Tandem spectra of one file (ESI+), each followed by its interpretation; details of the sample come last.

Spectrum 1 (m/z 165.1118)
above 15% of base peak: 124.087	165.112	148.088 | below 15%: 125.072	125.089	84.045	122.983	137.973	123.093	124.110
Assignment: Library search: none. No confident formula. Elutes at 8.2 min.

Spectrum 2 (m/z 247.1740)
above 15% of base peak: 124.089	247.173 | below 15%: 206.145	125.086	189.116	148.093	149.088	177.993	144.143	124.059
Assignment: The ion at 124.089 would be the monomer if this is a proton-bound dimer. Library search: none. Ranked ion formulas (unconfirmed): C13H27O2S+ 0.26. Elutes at 8.4 min.

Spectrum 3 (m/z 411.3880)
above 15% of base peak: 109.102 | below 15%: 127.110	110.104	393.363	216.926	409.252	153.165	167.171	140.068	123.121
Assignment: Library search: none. No confident formula. By mass alone: 153.165 C11H21+, 109.102 C8H13+. Elutes at 8.2 min.

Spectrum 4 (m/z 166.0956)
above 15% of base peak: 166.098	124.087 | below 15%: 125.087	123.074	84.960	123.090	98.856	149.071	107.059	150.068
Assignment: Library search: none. Ranked ion formulas (unconfirmed): C6H13N3NaO+ 0.15. Elutes at 7.2 min.

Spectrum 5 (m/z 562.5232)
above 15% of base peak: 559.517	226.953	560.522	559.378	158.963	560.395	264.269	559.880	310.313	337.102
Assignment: The ion is C36H68NO3+. This scan alone may not settle the call. Elutes at 9.4 min.

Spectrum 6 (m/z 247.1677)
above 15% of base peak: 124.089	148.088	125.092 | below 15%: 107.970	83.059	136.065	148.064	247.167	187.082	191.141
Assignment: Ion formula probably C16H23O2+. This scan alone may not settle the call. Elutes at 8.3 min.

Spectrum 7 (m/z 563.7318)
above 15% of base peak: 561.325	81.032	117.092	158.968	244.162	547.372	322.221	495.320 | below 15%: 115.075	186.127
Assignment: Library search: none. No confident formula. By mass alone: 117.092 C6H13O2+. Elutes at 8.6 min.

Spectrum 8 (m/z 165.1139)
above 15% of base peak: 124.087 [C6H10N3+]	165.113 [C8H13N4+ precursor] | below 15%: 125.076	84.044	148.084	83.059	107.063	123.083
Assignment: Ion formula probably C8H13N4+. This scan alone may not settle the call. Elutes at 8.5 min.

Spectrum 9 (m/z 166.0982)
above 15% of base peak: 166.098 [C8H12N3O+ precursor]	124.087 [C6H10N3+] | below 15%: 125.085	150.070	148.083	82.026	84.964	80.947	81.048	84.055 [C3H6N3+]
Assignment: C8H12N3O+; most likely C8H11N3O as [M+H]+. No structure assigned. This scan alone may not settle the call. Elutes at 7.3 min.
Candidates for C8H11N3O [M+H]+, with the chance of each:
- N-(2,5-dimethylpyrimidin-4-yl)acetamide, CC(=O)Nc1nc(C)ncc1C (in silico), p=0.07
- CC(=O)Nc1cnc(C)nc1C (in silico), p=0.03
- CC(=O)Nc1nc(C)cnc1C (in silico), p=0.03
- something else, p=0.87

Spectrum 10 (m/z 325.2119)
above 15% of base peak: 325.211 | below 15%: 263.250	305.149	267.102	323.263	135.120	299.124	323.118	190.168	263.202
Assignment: Ion formula probably C20H30NaO2+. Another ion of the same compound would help confirm this. Elutes at 7.2 min.

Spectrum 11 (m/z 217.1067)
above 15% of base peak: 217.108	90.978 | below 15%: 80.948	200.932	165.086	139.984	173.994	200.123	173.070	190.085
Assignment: Reads as inorganic or metal-containing ion. This scan alone may not settle the call. Elutes at 8.7 min.

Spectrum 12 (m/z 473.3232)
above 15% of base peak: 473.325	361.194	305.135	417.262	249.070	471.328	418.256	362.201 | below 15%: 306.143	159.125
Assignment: Ion formula probably C29H45O5+. This scan alone may not settle the call. Some main peaks are unassigned, so the spectrum may be mixed. Elutes at 8.2 min.

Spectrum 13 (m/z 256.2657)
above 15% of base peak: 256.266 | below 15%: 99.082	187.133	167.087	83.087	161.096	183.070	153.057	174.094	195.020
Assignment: Ion formula probably C16H34NO+. This scan alone may not settle the call. Elutes at 7.7 min.

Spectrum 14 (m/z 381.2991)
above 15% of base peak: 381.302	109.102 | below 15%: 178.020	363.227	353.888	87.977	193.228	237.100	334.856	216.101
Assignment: Ion formula probably C23H41O4+. This scan alone may not settle the call. Elutes at 7.7 min.

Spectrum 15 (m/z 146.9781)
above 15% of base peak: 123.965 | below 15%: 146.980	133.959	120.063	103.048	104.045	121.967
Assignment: Reads as inorganic or metal-containing ion. Elutes at 8.5 min.

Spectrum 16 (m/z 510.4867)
above 15% of base peak: 492.477 [C32H62NO2+]	264.270 [C18H34N+]	493.481	236.238 [C16H30N+] | below 15%: 295.905	474.461	184.892	263.957	265.274	475.462
Assignment: C32H64NO3+; most likely C32H63NO3 as [M+H]+. No structure assigned. Likely class: Sphingolipids. Elutes at 9.2 min.

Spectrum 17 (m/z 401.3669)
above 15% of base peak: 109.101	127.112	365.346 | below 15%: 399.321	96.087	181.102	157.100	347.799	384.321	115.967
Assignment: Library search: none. No confident formula. Losses from the precursor: 2 H2O to 365.346. By mass alone: 109.101 C8H13+. Elutes at 7.7 min.

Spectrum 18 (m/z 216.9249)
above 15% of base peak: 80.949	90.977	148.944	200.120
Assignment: Reads as salt cluster ion (C2H2O4ClNa4+). This scan alone may not settle the call. Elutes at 9.3 min.

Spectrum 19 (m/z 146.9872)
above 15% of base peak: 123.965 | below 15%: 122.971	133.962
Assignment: Reads as inorganic or metal-containing ion. Elutes at 8.4 min.

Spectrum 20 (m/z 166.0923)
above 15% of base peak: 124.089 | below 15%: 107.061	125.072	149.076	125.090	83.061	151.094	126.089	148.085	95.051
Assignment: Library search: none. No confident formula. Elutes at 7.8 min.

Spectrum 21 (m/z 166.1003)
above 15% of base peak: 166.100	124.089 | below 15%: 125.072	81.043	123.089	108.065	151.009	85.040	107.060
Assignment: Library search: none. No confident formula. Losses from the precursor: C2H2O to 124.089. By mass alone: 125.072 C6H9N2O+. Elutes at 8.0 min.

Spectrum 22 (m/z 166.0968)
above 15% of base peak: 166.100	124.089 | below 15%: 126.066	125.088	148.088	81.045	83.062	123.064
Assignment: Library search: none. Ranked ion formulas (unconfirmed): C8H12N3O+ 0.77. Top candidate: [M+H]+ of C8H11N3O. Under C8H12N3O+: fragment formulas: 148.088 C8H10N3+, 126.066 C5H8N3O+, 81.045 C4H5N2+. Elutes at 8.0 min.

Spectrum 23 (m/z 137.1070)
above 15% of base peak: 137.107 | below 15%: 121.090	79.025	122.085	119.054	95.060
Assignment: Ion formula probably C8H13N2+. This scan alone may not settle the call. Elutes at 9.1 min.

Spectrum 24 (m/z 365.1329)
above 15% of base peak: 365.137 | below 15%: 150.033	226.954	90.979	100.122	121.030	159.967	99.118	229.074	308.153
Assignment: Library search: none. No confident formula. By mass alone: 99.118 C7H15+. Elutes at 7.8 min.

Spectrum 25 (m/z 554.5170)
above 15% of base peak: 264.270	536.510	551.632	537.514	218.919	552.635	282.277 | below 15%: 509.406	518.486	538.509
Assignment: Probably Cer 34:1;O3, C34H67NO4, as [M+H]+. Elutes at 9.4 min.

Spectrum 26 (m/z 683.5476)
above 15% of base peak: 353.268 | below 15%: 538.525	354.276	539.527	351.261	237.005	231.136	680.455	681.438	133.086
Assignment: The ion is C38H76NaO8+. This scan alone may not settle the call. Elutes at 7.0 min.

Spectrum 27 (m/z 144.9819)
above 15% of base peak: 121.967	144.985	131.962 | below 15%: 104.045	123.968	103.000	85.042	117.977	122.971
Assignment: Reads as inorganic or metal-containing ion. Elutes at 8.1 min.

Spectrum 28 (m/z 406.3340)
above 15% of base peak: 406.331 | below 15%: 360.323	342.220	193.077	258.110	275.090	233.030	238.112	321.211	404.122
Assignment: Ion formula probably C25H44NO3+. This scan alone may not settle the call. Elutes at 7.6 min.

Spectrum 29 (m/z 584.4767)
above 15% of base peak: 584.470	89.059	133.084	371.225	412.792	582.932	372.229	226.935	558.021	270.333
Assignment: Ion formula probably C30H66NO9+. Elutes at 7.0 min.

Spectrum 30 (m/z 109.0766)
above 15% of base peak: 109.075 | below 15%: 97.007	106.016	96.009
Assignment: C6H9N2+; most likely C6H8N2 as [M+H]+. No structure assigned. Elutes at 9.0 min.

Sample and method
Species: Homo sapiens
Acquired on: impact
Extract: ethanol-water (9:1)
Time: day 0
Clinical group: healthy
Method: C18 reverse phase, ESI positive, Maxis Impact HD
Material: feces
Data set: Malawi Legume Study
Tags: Stool, metabolomics
